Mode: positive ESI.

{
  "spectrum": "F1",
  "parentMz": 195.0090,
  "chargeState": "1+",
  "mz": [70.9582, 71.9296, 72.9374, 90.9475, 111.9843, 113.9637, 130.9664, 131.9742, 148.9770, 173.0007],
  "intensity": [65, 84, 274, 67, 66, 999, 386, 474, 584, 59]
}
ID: Reads as inorganic or metal-containing ion. Eluted at 11.1 min.

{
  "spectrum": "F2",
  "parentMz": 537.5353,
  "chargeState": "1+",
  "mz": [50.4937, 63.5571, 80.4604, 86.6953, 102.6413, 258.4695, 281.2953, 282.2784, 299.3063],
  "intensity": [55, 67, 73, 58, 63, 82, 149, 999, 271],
  "ion": ["", "", "", "", "", "", "C18H37N2+", "C18H36NO+", "C18H39N2O+"]
}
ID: Tentatively N-[2-(hexadecanoylamino)ethyl]hexadecanamide, CCCCCCCCCCCCCCCC(=O)NCCNC(=O)CCCCCCCCCCCCCCC or a related isomer (C34H68N2O2, [M+H]+). Class: Fatty Acyls. Eluted at 11.2 min.
Possible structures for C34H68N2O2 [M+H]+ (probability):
  N-[2-(hexadecanoylamino)ethyl]hexadecanamide, CCCCCCCCCCCCCCCC(=O)NCCNC(=O)CCCCCCCCCCCCCCC, p=0.42
  2-hexyl-N-[2-(2-hexyldecanoylamino)ethyl]decanamide, CCCCCCCCC(CCCCCC)C(=O)NCCNC(=O)C(CCCCCC)CCCCCCCC, p=0.04
  other, p=0.54

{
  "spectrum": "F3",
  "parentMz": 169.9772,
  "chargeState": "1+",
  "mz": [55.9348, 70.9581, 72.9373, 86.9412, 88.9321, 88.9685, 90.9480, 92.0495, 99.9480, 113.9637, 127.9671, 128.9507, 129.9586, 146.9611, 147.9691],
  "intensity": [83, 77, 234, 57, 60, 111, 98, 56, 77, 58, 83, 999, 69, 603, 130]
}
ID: Reads as inorganic or metal-containing ion. Eluted at 11.2 min.

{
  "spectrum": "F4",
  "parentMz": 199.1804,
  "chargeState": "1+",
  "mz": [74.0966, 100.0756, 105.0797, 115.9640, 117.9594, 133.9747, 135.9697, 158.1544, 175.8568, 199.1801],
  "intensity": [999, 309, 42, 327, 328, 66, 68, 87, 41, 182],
  "ion": ["C4H12N+ (C7H11NO lost)", "C5H10NO+ (C6H13N lost)", "", "", "", "", "", "C9H20NO+ (C2H3N lost)", "", "C11H23N2O+ precursor"]
}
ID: Likely formula C11H22N2O ([M+H]+, ion C11H23N2O+). Class: Organic carbonic acids and derivatives. Eluted at 11.2 min.
Possible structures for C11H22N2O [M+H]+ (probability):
  3-cyclohexyl-1,1-diethylurea, CCN(CC)C(=O)NC1CCCCC1, p=0.32
  other, p=0.68

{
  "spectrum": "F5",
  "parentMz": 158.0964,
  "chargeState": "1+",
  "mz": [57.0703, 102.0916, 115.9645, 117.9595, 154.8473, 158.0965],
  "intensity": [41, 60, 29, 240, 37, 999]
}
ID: Reads as inorganic or metal-containing ion. A better scan would help confirm this. Eluted at 11.3 min.

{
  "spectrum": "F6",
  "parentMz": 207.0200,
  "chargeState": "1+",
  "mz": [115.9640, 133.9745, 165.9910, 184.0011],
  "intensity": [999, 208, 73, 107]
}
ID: Reads as inorganic or metal-containing ion. A better scan would help confirm this. Eluted at 11.3 min.

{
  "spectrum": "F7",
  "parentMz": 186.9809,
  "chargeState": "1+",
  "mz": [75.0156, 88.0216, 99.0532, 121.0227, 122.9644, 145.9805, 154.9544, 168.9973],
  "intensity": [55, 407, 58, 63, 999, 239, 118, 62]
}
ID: Reads as inorganic or metal-containing ion. Eluted at 11.3 min.

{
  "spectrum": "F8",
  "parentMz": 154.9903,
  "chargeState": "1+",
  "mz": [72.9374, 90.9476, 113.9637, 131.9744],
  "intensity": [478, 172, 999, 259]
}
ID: Reads as inorganic or metal-containing ion. Eluted at 11.4 min.

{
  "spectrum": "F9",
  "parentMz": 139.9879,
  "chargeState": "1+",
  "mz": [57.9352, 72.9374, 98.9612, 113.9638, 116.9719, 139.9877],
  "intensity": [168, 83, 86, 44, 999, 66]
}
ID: Reads as inorganic or metal-containing ion. Eluted at 11.4 min.

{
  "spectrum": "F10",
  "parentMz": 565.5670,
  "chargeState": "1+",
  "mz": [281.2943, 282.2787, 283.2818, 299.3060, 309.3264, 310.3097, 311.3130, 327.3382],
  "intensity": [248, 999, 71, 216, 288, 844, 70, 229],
  "ion": ["C18H37N2+", "C18H36NO+", "", "C18H39N2O+", "C20H41N2+", "C20H40NO+", "", "C20H43N2O+"]
}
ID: Tentatively N-[2-(hexadecanoylamino)ethyl]octadecanamide, CCCCCCCCCCCCCCCCCC(=O)NCCNC(=O)CCCCCCCCCCCCCCC or a related isomer (C36H72N2O2, [M+H]+). Class: Fatty Acyls. Eluted at 11.5 min.
Possible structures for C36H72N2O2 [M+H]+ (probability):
  N-[2-(hexadecanoylamino)ethyl]octadecanamide, CCCCCCCCCCCCCCCCCC(=O)NCCNC(=O)CCCCCCCCCCCCCCC, p=0.43
  other, p=0.57

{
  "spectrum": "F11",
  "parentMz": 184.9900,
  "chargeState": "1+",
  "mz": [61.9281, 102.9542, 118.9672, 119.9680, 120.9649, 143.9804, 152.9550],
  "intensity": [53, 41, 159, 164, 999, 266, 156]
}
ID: Reads as inorganic or metal-containing ion. Eluted at 11.6 min.

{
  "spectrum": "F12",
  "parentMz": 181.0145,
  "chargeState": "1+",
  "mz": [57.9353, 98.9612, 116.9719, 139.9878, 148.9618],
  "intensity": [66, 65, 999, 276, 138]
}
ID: Reads as inorganic or metal-containing ion. Eluted at 11.6 min.

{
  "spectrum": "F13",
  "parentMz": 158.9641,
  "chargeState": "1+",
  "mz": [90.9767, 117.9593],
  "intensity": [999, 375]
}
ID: Reads as inorganic or metal-containing ion. A better scan would help confirm this. Eluted at 11.7 min.

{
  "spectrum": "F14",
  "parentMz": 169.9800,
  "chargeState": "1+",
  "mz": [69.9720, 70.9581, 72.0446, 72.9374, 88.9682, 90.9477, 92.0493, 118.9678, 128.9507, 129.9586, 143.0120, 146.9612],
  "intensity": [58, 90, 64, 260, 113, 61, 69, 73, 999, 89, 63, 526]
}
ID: Reads as inorganic or metal-containing ion. Eluted at 11.7 min.

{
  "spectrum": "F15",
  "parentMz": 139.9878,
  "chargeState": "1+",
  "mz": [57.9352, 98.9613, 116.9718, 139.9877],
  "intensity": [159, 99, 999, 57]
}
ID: Reads as inorganic or metal-containing ion. A better scan would help confirm this. Eluted at 11.9 min.

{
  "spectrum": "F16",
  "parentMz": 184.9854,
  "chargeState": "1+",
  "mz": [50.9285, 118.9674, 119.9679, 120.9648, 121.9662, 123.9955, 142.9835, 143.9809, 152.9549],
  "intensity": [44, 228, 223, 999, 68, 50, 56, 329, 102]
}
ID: Reads as inorganic or metal-containing ion. Eluted at 12.1 min.

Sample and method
Instrument: Q Exactive
Run type: blank
Method: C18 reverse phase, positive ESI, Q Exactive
Dataset: ABX 3D Mouse Plates 17-21
Keywords: Antibiotics, mouse models
